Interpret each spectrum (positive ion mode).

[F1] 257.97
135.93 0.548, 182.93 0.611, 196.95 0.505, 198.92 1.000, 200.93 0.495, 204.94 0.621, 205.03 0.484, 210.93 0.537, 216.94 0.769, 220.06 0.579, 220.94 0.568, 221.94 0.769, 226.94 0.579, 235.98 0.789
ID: Likely inorganic or metal-containing ion. Retention 14.8 min.

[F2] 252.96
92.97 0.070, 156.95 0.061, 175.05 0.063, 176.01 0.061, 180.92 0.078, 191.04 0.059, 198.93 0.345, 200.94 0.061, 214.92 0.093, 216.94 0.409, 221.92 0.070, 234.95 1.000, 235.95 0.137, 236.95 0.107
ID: Likely inorganic or metal-containing ion. Retention 13.2 min.

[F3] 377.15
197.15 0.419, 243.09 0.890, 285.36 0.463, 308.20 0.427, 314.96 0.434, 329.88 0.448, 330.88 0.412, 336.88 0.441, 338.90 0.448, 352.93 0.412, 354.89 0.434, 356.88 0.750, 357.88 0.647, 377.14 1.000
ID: [M+H]+ of C17H20N4O6; best candidate, uncertain: Riboflavin, Cc1cc2nc3c(=O)[nH]c(=O)nc-3n(CC(O)C(O)C(O)CO)c2cc1C. Retention 14.3 min.

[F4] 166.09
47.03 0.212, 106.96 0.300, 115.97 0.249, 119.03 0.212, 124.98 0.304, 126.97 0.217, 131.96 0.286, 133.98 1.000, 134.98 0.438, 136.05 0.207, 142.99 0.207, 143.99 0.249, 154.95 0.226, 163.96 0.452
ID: Tentative composition C9H12NO2+. Retention 13.9 min.

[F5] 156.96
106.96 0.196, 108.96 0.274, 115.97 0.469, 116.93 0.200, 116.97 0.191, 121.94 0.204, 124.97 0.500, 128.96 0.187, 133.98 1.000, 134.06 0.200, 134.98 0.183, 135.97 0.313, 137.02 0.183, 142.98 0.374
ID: Likely inorganic or metal-containing ion. Retention 13.8 min.

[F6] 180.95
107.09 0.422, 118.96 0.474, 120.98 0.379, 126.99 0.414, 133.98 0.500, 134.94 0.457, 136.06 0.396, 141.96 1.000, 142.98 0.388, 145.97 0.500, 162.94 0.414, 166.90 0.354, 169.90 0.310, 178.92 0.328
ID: Likely inorganic or metal-containing ion. Retention 14.4 min.

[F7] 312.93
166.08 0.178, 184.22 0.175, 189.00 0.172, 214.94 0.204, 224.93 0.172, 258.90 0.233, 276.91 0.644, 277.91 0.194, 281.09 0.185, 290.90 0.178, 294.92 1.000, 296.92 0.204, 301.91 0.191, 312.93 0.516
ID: Likely inorganic or metal-containing ion. Retention 14.0 min.

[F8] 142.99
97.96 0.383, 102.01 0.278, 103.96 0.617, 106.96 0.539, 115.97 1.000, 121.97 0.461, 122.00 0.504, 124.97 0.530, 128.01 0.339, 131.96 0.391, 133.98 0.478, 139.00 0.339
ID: Likely inorganic or metal-containing ion. Retention 13.8 min.

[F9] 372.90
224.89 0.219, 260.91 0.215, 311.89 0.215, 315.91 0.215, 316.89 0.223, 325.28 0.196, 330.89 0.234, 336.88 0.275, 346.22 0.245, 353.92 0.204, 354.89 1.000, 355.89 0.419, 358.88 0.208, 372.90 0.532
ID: Likely inorganic or metal-containing ion. Retention 13.9 min.

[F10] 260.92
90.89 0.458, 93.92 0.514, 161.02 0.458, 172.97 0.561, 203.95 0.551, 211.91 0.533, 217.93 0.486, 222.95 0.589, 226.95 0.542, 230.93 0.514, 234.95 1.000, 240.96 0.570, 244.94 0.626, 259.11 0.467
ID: Likely inorganic or metal-containing ion. Retention 14.1 min.

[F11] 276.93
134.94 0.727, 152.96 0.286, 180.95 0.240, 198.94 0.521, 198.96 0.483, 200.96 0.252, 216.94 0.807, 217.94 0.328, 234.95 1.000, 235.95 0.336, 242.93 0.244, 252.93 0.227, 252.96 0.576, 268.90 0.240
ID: Likely inorganic or metal-containing ion. Retention 13.8 min.

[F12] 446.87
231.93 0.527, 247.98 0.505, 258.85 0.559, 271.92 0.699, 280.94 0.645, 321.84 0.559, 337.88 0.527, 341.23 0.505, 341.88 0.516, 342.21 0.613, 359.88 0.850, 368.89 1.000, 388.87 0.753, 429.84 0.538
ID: Likely inorganic or metal-containing ion. Retention 12.8 min.

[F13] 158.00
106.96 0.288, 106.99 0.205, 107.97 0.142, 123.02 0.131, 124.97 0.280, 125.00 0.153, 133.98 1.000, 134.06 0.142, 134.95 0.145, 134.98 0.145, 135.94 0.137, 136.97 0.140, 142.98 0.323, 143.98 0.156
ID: Likely inorganic or metal-containing ion. Retention 14.4 min.

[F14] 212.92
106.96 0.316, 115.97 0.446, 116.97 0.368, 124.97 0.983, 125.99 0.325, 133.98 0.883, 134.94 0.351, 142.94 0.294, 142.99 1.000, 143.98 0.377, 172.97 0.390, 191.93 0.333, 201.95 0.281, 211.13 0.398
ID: Likely inorganic or metal-containing ion. Retention 14.9 min.

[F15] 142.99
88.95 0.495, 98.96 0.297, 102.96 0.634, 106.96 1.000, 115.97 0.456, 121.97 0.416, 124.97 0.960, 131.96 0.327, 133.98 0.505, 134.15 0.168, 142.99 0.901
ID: Likely inorganic or metal-containing ion. Retention 13.1 min.

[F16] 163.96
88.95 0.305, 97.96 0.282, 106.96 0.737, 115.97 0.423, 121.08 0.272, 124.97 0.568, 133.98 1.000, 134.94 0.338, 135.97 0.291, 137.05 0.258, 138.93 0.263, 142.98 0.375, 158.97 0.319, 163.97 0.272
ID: Likely inorganic or metal-containing ion. Retention 14.3 min.

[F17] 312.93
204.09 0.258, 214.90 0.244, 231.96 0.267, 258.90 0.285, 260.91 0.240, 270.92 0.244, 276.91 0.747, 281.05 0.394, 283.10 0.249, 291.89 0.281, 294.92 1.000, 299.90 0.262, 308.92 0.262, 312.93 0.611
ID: Likely inorganic or metal-containing ion. Retention 14.5 min.

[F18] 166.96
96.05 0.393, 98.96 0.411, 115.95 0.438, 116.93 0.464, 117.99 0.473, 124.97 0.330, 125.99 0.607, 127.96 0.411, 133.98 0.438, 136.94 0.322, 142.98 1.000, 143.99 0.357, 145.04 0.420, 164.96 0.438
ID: Likely inorganic or metal-containing ion. Retention 13.8 min.

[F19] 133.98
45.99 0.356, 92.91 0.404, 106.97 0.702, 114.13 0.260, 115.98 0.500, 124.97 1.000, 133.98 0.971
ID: Likely inorganic or metal-containing ion. This scan alone may not settle the call. Retention 13.7 min.

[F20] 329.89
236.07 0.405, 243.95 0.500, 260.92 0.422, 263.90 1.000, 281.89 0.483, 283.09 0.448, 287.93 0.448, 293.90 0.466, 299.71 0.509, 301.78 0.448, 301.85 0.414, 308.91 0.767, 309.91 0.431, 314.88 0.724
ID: Likely inorganic or metal-containing ion. Retention 14.7 min.

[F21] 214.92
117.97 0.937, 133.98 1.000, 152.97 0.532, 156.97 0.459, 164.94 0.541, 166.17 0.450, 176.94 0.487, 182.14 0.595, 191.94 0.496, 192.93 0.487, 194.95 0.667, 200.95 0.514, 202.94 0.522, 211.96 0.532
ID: Likely inorganic or metal-containing ion. Retention 14.1 min.

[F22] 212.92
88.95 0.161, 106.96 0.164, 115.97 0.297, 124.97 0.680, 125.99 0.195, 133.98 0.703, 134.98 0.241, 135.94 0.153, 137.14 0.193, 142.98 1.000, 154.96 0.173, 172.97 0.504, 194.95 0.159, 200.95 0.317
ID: Likely inorganic or metal-containing ion. Retention 13.1 min.

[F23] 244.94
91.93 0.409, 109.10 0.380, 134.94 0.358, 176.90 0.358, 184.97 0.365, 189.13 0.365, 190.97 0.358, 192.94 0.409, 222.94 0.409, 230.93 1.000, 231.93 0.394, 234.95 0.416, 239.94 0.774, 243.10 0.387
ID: Likely inorganic or metal-containing ion. Retention 12.9 min.

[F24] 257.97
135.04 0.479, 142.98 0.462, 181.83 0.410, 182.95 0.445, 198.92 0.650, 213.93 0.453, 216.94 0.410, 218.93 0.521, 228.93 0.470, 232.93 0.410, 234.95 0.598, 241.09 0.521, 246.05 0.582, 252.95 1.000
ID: Likely inorganic or metal-containing ion. Retention 13.8 min.

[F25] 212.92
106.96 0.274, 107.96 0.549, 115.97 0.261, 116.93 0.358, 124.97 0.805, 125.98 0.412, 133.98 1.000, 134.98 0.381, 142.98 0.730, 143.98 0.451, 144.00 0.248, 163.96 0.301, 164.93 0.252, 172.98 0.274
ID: Likely inorganic or metal-containing ion. Retention 13.5 min.

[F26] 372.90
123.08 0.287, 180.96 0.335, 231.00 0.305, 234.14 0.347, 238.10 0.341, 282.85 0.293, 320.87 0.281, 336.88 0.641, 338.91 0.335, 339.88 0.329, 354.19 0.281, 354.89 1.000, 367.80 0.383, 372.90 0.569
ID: Likely inorganic or metal-containing ion. Retention 13.2 min.

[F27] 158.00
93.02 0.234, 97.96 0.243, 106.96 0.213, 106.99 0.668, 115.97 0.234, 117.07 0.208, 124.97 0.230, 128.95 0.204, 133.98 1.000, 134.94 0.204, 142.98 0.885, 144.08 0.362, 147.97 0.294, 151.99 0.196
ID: Likely inorganic or metal-containing ion. Retention 13.7 min.

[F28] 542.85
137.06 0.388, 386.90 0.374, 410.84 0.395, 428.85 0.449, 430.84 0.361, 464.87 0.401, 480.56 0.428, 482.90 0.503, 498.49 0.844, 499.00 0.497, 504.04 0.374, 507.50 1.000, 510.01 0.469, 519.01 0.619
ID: Likely inorganic or metal-containing ion. Retention 14.0 min.

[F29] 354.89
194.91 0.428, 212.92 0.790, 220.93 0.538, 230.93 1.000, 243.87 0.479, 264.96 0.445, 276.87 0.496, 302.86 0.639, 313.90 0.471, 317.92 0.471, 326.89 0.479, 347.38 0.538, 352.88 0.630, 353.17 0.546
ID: Likely inorganic or metal-containing ion. Retention 14.2 min.

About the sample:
Mass spectrometer: maXis
Run type: medium control
Dose: 2 mg per 100 uL
Material: plant feed
Data set: Autism MIA mouse model 20140808
